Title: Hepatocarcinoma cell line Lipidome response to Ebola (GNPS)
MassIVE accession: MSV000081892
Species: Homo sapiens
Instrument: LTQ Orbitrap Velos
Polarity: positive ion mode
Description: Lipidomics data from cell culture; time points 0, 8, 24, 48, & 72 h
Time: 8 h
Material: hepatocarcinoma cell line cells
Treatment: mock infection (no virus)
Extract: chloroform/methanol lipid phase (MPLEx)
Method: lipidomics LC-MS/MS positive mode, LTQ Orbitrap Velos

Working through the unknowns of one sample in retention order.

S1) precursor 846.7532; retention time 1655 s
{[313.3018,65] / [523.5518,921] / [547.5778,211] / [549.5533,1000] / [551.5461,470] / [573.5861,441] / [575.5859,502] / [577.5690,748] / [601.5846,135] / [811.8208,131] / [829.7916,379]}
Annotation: Best ion formula, uncertain: C53H100NO6+. A better scan would help confirm this.

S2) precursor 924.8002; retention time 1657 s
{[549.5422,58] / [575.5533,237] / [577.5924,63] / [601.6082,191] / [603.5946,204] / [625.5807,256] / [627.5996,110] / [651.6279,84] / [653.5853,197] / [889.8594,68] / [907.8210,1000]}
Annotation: Best ion formula, uncertain: C59H106NO6+.

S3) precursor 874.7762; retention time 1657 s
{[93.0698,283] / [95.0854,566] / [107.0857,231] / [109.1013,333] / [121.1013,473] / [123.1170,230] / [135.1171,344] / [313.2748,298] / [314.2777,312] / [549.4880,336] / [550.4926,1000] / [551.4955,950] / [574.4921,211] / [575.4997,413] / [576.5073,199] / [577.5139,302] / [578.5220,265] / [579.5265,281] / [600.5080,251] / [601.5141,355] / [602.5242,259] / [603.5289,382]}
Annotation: Best ion formula, uncertain: C55H102NO6+. The selected precursor is its M+2 isotope peak.

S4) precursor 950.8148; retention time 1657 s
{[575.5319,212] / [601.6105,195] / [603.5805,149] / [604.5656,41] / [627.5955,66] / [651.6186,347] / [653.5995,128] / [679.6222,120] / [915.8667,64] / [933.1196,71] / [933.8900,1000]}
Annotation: Best ion formula, uncertain: C61H108NO6+.

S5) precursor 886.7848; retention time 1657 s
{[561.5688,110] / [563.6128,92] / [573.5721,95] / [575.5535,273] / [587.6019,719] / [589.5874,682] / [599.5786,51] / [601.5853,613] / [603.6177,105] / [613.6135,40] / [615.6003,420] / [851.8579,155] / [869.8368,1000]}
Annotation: Best ion formula, uncertain: C56H104NO6+.

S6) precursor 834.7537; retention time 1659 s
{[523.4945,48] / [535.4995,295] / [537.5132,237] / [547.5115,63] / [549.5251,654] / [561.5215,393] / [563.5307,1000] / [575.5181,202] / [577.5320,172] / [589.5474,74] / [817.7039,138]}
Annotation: Best ion formula, uncertain: C52H100NO6+. A better scan would help confirm this.

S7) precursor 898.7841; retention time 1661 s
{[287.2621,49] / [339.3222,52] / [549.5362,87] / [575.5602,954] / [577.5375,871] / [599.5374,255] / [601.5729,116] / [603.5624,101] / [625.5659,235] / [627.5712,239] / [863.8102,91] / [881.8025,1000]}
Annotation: Best ion formula, uncertain: C57H104NO6+.

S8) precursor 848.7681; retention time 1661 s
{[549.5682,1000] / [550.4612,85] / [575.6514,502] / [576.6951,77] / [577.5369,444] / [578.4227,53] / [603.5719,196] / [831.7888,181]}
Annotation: Best ion formula, uncertain: C53H102NO6+. A better scan would help confirm this.

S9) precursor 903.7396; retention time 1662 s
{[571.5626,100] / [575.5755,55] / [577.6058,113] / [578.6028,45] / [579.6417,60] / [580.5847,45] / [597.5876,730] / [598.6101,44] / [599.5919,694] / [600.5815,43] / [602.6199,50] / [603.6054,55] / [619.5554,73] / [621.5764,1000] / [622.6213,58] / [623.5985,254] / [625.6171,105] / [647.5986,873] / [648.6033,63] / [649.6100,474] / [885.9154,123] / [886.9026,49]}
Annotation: Ion formula C57H100NaO6+; adduct and structure open. A better scan would help confirm this.

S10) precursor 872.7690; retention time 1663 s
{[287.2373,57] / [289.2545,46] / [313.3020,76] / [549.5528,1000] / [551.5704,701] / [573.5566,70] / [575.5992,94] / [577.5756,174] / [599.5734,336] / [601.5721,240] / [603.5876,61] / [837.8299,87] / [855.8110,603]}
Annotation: Best ion formula, uncertain: C55H102NO6+.

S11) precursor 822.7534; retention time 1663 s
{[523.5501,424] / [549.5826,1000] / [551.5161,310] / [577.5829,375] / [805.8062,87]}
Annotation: Best ion formula, uncertain: C51H100NO6+.

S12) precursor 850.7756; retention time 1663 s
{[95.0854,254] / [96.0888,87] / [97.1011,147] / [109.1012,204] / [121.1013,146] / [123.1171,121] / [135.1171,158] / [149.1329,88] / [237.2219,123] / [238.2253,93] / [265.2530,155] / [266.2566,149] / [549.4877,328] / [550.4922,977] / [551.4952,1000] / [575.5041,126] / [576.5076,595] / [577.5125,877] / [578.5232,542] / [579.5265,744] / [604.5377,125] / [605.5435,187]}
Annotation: Ion formula C53H102NO6+; adduct and structure open. The selected precursor is its M+2 isotope peak.

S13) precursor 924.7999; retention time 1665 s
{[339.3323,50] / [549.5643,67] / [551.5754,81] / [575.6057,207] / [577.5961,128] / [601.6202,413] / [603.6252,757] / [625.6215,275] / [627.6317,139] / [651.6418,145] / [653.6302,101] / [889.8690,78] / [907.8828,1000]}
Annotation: Best ion formula, uncertain: C59H106NO6+.

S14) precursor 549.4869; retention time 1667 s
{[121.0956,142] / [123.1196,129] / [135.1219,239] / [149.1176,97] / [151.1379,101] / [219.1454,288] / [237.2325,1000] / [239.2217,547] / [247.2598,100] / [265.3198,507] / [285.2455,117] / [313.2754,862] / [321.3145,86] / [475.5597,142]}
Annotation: Best ion formula, uncertain: C35H65O4+.

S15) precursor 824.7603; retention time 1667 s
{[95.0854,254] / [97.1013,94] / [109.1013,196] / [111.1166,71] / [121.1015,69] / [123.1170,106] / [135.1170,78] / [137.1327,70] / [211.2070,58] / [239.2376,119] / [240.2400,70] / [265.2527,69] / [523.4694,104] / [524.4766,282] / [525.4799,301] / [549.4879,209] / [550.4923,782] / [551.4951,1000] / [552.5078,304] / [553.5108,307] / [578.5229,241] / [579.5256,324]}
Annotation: Best ion formula, uncertain: C51H100NO6+. The selected precursor is its M+2 isotope peak.

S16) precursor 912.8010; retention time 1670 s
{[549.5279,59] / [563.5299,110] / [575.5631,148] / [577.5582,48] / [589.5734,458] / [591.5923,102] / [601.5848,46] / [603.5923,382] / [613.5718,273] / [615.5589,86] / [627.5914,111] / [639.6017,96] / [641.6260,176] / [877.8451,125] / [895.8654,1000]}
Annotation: Best ion formula, uncertain: C58H106NO6+.

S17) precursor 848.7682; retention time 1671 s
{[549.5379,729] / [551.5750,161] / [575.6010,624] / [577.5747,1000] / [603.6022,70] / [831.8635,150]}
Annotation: Ion formula C53H102NO6+; adduct and structure open. A better scan would help confirm this.

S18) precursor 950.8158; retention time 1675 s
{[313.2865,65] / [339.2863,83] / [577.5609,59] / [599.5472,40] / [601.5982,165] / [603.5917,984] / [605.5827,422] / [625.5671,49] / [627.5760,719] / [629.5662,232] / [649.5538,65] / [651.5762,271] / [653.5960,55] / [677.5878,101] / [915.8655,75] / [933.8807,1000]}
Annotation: Best ion formula, uncertain: C61H108NO6+.

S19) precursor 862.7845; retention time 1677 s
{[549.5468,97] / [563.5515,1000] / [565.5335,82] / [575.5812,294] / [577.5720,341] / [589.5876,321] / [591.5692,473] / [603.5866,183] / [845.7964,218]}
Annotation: Best ion formula, uncertain: C54H104NO6+. A better scan would help confirm this.

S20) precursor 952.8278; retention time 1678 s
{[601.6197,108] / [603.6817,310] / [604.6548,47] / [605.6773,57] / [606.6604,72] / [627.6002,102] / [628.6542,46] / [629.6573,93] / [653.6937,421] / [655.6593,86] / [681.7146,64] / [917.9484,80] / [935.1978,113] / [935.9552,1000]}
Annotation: Best ion formula, uncertain: C61H110NO6+. A better scan would help confirm this. Much of the strong signal is not assigned to this ion.

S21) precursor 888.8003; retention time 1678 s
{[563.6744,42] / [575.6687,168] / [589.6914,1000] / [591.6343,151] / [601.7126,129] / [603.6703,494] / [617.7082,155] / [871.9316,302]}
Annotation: Best ion formula, uncertain: C56H106NO6+. A better scan would help confirm this.

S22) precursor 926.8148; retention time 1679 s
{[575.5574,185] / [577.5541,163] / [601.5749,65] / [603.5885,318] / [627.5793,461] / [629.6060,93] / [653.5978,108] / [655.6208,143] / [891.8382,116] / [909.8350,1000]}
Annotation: Best ion formula, uncertain: C59H108NO6+.
